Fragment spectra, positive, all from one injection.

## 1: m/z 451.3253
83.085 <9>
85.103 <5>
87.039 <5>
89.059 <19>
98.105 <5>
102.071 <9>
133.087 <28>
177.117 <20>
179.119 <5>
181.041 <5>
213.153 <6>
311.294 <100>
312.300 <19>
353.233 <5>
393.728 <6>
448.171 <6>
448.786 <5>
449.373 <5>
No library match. Formula: undetermined. Low-mass fragments fit 89.059 C4H9O2+, 83.085 C6H11+. It comes off at 7.9 min.

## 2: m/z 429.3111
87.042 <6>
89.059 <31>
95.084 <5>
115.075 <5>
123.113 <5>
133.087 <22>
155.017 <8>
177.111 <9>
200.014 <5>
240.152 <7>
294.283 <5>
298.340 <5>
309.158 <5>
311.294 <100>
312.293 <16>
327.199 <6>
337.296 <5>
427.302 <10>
Ion formula probably C26H41N2O3+. This scan alone may not settle the call. It comes off at 7.9 min.

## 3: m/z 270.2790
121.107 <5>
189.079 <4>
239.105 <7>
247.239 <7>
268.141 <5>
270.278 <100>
Ion formula probably C17H36NO+. It comes off at 8.0 min.

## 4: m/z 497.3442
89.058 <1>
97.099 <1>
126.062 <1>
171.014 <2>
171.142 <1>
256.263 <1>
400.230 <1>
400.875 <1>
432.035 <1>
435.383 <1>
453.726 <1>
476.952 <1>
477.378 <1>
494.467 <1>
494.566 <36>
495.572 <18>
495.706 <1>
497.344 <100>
Ion formula probably C28H49O7+. This scan alone may not settle the call. It comes off at 8.0 min.

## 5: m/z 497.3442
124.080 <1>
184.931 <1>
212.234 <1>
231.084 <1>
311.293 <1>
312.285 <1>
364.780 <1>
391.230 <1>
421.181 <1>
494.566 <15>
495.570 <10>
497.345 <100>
Ion formula probably C28H49O7+. This scan alone may not settle the call. It comes off at 8.0 min.

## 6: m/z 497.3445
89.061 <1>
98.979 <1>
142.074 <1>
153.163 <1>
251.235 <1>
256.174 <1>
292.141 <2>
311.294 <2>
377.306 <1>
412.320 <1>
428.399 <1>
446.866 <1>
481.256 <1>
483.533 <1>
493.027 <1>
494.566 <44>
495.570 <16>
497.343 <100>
Ion formula probably C28H49O7+. This scan alone may not settle the call. It comes off at 8.0 min.

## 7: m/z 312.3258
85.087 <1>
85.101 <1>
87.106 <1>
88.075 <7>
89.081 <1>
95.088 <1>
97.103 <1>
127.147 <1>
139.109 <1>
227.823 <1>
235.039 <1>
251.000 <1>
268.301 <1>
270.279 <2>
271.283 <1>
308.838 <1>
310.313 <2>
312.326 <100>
C20H42NO+; most likely C20H41NO as [M+H]+. No structure assigned. It comes off at 8.0 min.
Fragment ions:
85.101 = C6H13+
88.075 = C4H10NO+
127.147 = C9H19+ loss of C11H23NO
270.279 = C17H36NO+ loss of C3H6
312.326 = precursor

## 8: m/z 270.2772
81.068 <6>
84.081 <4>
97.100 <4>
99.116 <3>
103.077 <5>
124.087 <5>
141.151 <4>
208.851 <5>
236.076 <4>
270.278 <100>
Ion formula probably C17H36NO+. This scan alone may not settle the call. It comes off at 8.1 min.

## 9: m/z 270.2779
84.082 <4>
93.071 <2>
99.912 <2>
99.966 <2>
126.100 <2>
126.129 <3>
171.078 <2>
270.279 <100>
Composition C17H36NO+; not identified further. This scan alone may not settle the call. It comes off at 8.1 min.

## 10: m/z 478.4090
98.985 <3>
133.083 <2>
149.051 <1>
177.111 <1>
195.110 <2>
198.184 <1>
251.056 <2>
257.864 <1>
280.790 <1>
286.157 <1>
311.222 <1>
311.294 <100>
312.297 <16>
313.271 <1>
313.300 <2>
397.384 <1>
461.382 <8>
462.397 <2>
Composition C26H56NO6+; not identified further. Much of the strong signal is not assigned to this ion. It comes off at 8.1 min.

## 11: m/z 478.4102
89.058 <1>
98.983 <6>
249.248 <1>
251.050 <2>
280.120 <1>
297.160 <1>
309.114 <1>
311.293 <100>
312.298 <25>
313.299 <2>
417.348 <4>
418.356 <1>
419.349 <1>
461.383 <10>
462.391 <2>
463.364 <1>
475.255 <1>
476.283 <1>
Composition C26H56NO6+; not identified further. Much of the strong signal is not assigned to this ion. It comes off at 8.2 min.

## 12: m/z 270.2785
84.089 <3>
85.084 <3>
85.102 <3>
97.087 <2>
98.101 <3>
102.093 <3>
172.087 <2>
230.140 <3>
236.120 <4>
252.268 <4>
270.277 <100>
Ion formula probably C17H36NO+. It comes off at 8.2 min.

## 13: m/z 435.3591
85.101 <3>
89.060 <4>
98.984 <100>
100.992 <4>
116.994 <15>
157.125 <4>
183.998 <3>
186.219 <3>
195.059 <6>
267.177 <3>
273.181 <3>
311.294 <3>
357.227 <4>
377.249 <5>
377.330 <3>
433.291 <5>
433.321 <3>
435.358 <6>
Tentatively Tris(2-ethylhexyl)phosphate, CCCCC(CC)COP(=O)(OCC(CC)CCCC)OCC(CC)CCCC (C24H51O4P, [M+H]+). Likely class: Organic phosphoric acids and derivatives. It comes off at 8.2 min.
Fragment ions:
98.984 = H4O4P+
Structure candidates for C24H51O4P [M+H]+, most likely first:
0.65 Tris(2-ethylhexyl)phosphate, CCCCC(CC)COP(=O)(OCC(CC)CCCC)OCC(CC)CCCC
0.05 dodecyl dihexyl phosphate, CCCCCCCCCCCCOP(=O)(OCCCCCC)OCCCCCC
0.30 other

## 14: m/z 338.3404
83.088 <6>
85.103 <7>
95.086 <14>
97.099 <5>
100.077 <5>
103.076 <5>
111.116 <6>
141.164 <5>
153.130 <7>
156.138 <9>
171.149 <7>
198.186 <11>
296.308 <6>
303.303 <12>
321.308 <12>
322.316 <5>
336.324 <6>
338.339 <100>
Likely the lipid FA 22:1 amide (C22H43NO, [M+H]+). It comes off at 8.3 min.

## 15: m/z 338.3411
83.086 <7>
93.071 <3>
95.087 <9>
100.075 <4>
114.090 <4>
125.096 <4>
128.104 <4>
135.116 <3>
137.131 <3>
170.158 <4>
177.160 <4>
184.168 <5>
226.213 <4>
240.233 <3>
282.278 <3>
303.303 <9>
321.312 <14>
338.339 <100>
A weak lead: FA 22:1 amide, C22H43NO, [M+H]+. It comes off at 8.3 min.

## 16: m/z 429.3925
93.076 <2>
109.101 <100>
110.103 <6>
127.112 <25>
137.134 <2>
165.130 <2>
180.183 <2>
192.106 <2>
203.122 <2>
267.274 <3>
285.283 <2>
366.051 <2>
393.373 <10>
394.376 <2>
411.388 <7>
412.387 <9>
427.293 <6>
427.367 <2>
Composition C26H53O4+; not identified further. This scan alone may not settle the call. It comes off at 8.4 min.
Fragment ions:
109.101 = C8H13+
127.112 = C8H15O+
393.373 = C26H49O2+ loss of 2 H2O

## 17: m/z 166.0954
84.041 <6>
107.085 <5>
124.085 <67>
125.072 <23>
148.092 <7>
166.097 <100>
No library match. Formula: undetermined. Mass differences fit C2H2O to 124.085. It comes off at 8.4 min.

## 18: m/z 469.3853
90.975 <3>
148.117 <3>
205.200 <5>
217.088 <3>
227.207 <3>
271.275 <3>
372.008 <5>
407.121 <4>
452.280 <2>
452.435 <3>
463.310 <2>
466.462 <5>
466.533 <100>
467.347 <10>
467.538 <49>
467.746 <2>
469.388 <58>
Ion formula probably C26H54NaO5+. Another ion of the same compound would help confirm this. Much of the strong signal is not assigned to this ion. It comes off at 8.5 min.

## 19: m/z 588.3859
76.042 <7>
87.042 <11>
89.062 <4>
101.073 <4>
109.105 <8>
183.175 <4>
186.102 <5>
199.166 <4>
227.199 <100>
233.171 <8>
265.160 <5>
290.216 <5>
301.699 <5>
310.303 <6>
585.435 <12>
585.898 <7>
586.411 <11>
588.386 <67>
Ion formula probably C34H54NO7+. This scan alone may not settle the call. It comes off at 8.5 min.
Fragment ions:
183.175 = C12H23O+
227.199 = C14H27O2+
265.160 = C19H21O+
588.386 = precursor
Structure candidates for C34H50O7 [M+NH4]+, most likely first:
0.22 carbenoxolone, CC1(C(=O)O)CCC2(C)CCC3(C)C(=CC(=O)C4C5(C)CCC(OC(=O)CCC(=O)O)C(C)(C)C5CCC43C)C2C1
0.78 other

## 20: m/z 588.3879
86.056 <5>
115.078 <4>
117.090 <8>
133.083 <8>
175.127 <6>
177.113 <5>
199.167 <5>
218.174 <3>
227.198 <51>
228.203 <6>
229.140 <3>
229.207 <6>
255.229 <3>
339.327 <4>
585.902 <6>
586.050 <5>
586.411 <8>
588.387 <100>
Ion formula probably C34H54NO7+. This scan alone may not settle the call. It comes off at 8.5 min.

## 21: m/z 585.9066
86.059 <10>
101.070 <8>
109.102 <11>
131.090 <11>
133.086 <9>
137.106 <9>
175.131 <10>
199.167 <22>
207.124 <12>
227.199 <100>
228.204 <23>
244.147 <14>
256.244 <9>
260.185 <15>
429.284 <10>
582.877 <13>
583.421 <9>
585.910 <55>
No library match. Formula: undetermined. Low-mass fragments fit 133.086 C6H13O3+, 109.102 C8H13+. It comes off at 8.6 min.

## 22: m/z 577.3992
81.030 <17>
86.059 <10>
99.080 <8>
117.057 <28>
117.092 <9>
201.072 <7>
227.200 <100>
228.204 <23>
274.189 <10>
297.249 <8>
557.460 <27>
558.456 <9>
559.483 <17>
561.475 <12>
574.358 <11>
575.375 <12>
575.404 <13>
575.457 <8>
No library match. Formula: undetermined. Low-mass fragments fit 117.092 C6H13O2+, 86.059 C4H8NO+. It comes off at 8.6 min.

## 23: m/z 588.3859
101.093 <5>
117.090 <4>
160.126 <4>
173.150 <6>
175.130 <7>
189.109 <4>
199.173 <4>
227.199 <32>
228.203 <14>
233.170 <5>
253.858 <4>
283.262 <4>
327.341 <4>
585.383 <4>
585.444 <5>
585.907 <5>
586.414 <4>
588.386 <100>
Ion formula probably C34H54NO7+. This scan alone may not settle the call. It comes off at 8.6 min.

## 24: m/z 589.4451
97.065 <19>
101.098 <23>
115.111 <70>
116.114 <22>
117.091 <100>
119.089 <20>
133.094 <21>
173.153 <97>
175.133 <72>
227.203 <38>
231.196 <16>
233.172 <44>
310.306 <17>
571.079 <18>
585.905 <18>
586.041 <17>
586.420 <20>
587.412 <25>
Ion formula probably C36H61O6+. It comes off at 8.6 min.

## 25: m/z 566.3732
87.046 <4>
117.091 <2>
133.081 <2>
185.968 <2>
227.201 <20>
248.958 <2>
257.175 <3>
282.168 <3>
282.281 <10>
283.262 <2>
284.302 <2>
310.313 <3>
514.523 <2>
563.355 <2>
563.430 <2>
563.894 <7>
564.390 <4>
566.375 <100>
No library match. Formula: undetermined. Low-mass fragments fit 117.091 C6H13O2+. It comes off at 8.6 min.

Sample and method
Organism: Homo sapiens
MS platform: maXis impact HD
Run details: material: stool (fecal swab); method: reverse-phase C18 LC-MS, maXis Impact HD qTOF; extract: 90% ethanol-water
Title: American Gut Phase 1 - Metabolomics
